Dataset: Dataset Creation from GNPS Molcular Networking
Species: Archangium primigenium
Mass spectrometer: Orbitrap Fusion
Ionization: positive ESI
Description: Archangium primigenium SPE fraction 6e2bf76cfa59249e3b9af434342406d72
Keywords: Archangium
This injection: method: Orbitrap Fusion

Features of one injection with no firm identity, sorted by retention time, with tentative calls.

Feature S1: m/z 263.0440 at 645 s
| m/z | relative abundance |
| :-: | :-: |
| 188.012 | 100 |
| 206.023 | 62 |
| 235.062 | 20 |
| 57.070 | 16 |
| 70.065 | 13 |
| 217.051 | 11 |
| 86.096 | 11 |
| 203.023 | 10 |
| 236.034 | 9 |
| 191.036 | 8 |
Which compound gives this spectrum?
Probably not a sample metabolite as such: iron adduct ion, FeC8H17NO5+.

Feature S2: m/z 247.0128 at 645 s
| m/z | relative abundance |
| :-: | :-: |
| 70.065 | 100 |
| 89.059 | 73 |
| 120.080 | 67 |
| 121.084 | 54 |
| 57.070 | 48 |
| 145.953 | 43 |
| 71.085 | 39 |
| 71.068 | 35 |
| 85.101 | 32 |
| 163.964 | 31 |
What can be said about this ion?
By mass alone: 89.059 C4H9O2+. Commonly read as 89.059 (polyethylene glycol unit), though other structures fit. No confident formula. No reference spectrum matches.

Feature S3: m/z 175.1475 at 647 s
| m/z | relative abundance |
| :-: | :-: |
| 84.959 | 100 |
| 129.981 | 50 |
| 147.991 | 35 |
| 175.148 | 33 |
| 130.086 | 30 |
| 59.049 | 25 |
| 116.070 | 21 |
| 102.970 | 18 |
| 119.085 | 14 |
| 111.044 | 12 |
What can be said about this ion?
Losses from the precursor: C4H8 to 119.085. Best ion formula, uncertain: C13H19+. May be an in-source fragment. Some main peaks are unassigned, so the spectrum may be mixed.

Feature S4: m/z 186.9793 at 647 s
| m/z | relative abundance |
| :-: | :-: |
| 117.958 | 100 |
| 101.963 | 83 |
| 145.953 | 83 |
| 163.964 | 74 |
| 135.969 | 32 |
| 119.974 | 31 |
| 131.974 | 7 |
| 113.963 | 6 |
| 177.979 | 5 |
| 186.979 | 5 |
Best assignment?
Likely inorganic or metal-containing ion.

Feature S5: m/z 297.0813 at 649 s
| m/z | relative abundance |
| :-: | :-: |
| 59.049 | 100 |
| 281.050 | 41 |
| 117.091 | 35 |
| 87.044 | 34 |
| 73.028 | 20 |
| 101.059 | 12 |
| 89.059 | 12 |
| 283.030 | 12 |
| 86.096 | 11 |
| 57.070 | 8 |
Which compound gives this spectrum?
By mass alone: 101.059 C5H9O2+, 89.059 C4H9O2+, 87.044 C4H7O2+, 73.028 C3H5O2+, 59.049 C3H7O+. No confident formula. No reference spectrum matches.

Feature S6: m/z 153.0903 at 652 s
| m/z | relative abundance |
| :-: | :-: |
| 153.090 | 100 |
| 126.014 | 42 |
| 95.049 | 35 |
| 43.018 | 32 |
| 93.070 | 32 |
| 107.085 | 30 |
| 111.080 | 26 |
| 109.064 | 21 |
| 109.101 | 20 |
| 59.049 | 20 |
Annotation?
Losses from the precursor: C2H2O to 111.080, CO2 to 109.101, CH2O2 to 107.085, C2H4O2 to 93.070. Fragments: 95.049 C6H7O+, 43.018 C2H3O+. Ion C9H13O2+, likely [M+H]+ of C9H12O2; structure open.

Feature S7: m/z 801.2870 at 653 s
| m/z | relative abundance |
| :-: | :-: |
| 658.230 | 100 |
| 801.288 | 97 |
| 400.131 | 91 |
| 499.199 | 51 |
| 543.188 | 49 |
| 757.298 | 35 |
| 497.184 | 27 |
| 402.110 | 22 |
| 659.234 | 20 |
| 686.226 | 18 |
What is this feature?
Losses from the precursor: CO2 to 757.298. No confident formula. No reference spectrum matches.

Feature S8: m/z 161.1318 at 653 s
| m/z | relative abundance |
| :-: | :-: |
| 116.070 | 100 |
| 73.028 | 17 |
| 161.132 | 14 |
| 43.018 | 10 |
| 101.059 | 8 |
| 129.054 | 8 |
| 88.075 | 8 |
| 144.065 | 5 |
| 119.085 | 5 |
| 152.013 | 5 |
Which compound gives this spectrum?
Best ion formula, uncertain: C12H17+. Another ion of the same compound would help confirm this. Some main peaks are unassigned, so the spectrum may be mixed.

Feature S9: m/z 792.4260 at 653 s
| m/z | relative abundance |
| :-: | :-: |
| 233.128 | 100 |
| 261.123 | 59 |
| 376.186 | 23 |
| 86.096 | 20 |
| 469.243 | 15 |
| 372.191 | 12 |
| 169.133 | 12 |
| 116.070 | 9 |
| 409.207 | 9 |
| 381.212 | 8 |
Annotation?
By mass alone: 169.133 C9H17N2O+, 116.070 C5H10NO2+, 86.096 C5H12N+. Commonly read as 86.096 (leucine or isoleucine immonium), though other structures fit. No confident formula. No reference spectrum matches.

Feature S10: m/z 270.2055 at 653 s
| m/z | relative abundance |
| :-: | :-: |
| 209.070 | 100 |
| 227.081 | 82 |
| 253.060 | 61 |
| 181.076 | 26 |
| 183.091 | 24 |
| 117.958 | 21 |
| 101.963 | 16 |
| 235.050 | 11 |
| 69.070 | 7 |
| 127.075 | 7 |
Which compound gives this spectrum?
By mass alone: 127.075 C7H11O2+, 69.070 C5H9+. No confident formula. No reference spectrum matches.

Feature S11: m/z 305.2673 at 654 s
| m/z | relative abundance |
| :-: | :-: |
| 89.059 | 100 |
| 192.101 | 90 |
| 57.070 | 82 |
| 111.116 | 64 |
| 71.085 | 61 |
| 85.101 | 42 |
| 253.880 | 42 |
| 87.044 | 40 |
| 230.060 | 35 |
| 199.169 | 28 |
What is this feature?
By mass alone: 89.059 C4H9O2+, 87.044 C4H7O2+, 85.101 C6H13+, 71.085 C5H11+, 57.070 C4H9+. Commonly read as 89.059 (polyethylene glycol unit), though other structures fit. No confident formula. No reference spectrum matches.

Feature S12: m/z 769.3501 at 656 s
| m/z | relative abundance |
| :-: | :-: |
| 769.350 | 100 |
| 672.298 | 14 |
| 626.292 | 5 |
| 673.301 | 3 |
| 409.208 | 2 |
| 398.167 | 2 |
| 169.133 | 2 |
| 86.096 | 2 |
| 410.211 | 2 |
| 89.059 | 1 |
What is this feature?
Ion C39H50N6NaO9+, likely [M+Na]+ of C39H50N6O9; structure open.

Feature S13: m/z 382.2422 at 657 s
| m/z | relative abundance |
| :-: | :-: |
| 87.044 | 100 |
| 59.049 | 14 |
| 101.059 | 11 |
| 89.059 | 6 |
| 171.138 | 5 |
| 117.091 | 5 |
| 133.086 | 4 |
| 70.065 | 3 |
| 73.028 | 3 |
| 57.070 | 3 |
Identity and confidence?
The ion is C17H36NO8+. A better scan would help confirm this.

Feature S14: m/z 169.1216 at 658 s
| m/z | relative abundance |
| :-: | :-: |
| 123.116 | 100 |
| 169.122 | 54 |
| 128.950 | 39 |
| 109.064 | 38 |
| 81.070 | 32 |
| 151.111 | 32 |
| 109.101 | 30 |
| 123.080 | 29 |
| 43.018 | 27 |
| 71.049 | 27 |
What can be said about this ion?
Losses from the precursor: H2O to 151.111, CH2O2 to 123.116, C2H6O to 123.080, C2H4O2 to 109.101. By mass alone: 151.111 C10H15O+, 123.116 C9H15+, 109.101 C8H13+, 109.064 C7H9O+, 81.070 C6H9+. No confident formula. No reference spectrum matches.

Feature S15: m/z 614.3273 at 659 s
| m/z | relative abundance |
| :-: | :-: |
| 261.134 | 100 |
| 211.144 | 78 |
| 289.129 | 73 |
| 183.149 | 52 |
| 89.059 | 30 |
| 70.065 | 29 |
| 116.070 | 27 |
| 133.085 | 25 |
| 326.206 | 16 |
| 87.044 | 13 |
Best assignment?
Best ion formula, uncertain: C30H44N7O7+.

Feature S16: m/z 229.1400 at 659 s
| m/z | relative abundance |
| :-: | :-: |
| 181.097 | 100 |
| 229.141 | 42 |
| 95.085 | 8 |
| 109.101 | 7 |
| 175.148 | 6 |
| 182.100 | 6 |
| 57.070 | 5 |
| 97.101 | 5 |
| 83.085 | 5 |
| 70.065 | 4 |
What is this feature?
Best ion formula, uncertain: C10H22NaO4+. Another ion of the same compound would help confirm this. Some main peaks are unassigned, so the spectrum may be mixed.

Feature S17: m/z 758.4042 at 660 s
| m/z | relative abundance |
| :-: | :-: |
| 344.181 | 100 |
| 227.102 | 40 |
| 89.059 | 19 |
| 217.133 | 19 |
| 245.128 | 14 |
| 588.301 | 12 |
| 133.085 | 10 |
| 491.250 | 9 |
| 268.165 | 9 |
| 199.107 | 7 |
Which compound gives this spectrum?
Peaks explained: 588.301 C29H42N5O8+, 245.128 C14H17N2O2+, 227.102 C10H15N2O4+, 217.133 C13H17N2O+. Ion C37H56N7O10+, likely [M+H]+ of C37H55N7O10; structure open.
Candidates for C37H55N7O10 [M+H]+, with the chance of each: CC(NC(=O)C(N)C(C)C)C(=O)N1CCCC1C(=O)NC(Cc1ccccc1)C(=O)N1CCCC1C(=O)NC(CCC(=O)O)C(=O)NC(C(=O)O)C(C)C (in silico) (22%); other (78%)

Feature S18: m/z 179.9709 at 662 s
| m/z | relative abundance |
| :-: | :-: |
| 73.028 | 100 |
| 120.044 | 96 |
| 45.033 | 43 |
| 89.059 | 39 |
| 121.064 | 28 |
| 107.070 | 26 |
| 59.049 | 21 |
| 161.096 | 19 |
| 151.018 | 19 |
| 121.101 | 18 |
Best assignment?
No confident formula. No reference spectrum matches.

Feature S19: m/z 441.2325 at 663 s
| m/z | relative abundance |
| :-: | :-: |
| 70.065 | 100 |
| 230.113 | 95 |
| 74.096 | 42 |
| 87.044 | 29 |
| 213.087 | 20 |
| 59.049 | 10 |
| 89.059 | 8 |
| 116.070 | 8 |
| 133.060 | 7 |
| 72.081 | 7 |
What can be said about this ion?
Best ion formula, uncertain: C20H33N4O7+. This spectrum alone may not be enough to confirm it.

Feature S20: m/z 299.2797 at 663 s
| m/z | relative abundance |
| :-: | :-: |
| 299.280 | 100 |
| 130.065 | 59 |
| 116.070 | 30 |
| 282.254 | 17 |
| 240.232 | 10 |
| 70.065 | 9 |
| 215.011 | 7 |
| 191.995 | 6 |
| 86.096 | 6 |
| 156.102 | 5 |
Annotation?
Losses from the precursor: NH3 to 282.254. By mass alone: 86.096 C5H12N+, 70.065 C4H8N+. No confident formula. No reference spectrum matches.

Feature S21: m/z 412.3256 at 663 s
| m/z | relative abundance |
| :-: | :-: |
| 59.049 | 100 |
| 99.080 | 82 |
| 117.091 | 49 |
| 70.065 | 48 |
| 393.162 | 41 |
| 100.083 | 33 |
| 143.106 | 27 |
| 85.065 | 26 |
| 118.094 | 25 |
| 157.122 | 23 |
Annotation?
Best ion formula, uncertain: C20H46NO7+. A better scan would help confirm this.

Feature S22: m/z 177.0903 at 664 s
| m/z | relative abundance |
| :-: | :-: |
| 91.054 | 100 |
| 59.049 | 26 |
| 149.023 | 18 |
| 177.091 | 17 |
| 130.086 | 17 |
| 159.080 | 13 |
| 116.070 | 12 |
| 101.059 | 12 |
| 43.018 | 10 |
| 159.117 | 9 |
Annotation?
Losses from the precursor: H2O to 159.080. Fragments: 159.080 C11H11O+, 101.059 C5H9O2+, 91.054 C7H7+, 59.049 C3H7O+. Ion C11H13O2+, likely [M+H]+ of C11H12O2; structure open.

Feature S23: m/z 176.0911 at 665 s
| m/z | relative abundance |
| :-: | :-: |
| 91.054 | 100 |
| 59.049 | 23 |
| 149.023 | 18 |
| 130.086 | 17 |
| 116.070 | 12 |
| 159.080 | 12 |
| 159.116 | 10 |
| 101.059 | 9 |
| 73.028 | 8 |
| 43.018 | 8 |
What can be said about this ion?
Losses from the precursor: CH2O2 to 130.086, C2H4O2 to 116.070. Ion C7H14NO4+, likely [M+H]+ of C7H13NO4; structure open.

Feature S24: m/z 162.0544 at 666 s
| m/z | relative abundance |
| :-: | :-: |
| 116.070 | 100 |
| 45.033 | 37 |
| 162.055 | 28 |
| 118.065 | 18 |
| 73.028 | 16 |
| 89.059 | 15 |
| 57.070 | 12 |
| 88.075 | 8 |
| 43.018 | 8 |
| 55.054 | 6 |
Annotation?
Losses from the precursor: CO2 to 118.065. Ion C9H8NO2+, likely [M+H]+ of C9H7NO2; structure open. Some main peaks are unassigned, so the spectrum may be mixed.

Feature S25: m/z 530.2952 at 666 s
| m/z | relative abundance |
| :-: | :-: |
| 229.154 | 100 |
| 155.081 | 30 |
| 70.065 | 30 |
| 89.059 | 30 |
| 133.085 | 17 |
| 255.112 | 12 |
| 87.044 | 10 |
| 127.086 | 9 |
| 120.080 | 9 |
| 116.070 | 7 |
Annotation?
Fragment formulas: 229.154 C11H21N2O3+, 155.081 C7H11N2O2+, 70.065 C4H8N+. [M+H]+ of C27H39N5O6; a weak lead is CCC(C)C(NC(=O)C1CCCN1C(=O)C(Cc1ccccc1)NC(=O)C1CCCN1C(=O)CN)C(=O)O or something close to it. Likely class: Polypeptides.
Candidates for C27H39N5O6 [M+H]+, with the chance of each: CCC(C)C(NC(=O)C1CCCN1C(=O)C(Cc1ccccc1)NC(=O)C1CCCN1C(=O)CN)C(=O)O (10%); CC(C)CC(NC(=O)C1CCCN1C(=O)C(Cc1ccccc1)NC(=O)C1CCCN1C(=O)CN)C(=O)O (7%); other (83%)

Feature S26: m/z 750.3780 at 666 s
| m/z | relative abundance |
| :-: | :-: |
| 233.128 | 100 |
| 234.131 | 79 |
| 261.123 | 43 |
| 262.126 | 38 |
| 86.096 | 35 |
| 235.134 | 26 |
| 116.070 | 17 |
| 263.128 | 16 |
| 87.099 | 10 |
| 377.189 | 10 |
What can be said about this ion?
By mass alone: 116.070 C5H10NO2+, 86.096 C5H12N+. Commonly read as 86.096 (leucine or isoleucine immonium), though other structures fit. No confident formula. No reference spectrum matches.

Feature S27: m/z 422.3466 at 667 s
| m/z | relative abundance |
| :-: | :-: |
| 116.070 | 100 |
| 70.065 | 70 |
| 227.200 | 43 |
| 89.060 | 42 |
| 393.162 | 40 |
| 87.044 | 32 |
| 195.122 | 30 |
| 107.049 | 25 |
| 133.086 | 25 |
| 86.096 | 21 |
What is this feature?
Best ion formula, uncertain: C22H48NO6+. This spectrum alone may not be enough to confirm it.

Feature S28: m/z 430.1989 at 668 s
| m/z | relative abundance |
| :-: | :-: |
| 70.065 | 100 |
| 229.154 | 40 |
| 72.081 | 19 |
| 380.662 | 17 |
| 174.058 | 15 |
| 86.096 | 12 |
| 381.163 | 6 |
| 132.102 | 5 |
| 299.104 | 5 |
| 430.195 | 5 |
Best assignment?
Ion C19H32N3O6S+, likely [M+H]+ of C19H31N3O6S; structure open. A better scan would help confirm this.

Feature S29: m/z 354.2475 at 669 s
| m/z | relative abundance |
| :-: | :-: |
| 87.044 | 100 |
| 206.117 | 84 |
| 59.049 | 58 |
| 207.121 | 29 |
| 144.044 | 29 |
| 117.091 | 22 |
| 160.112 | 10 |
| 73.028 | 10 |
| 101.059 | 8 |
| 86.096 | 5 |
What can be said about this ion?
Main product ions: 117.091 C6H13O2+, 87.044 C4H7O2+, 59.049 C3H7O+. Ion C16H36NO7+, likely [M+NH4]+ of C16H32O7; structure open.

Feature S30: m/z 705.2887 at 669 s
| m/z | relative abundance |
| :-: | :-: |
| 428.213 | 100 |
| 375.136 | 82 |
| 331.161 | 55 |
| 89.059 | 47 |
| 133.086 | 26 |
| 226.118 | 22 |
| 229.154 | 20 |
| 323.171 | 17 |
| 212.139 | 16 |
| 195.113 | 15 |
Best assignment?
By mass alone: 133.086 C6H13O3+, 89.059 C4H9O2+. Commonly read as 133.086 (polyethylene glycol unit), 89.059 (polyethylene glycol unit), though other structures fit. No confident formula. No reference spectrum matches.
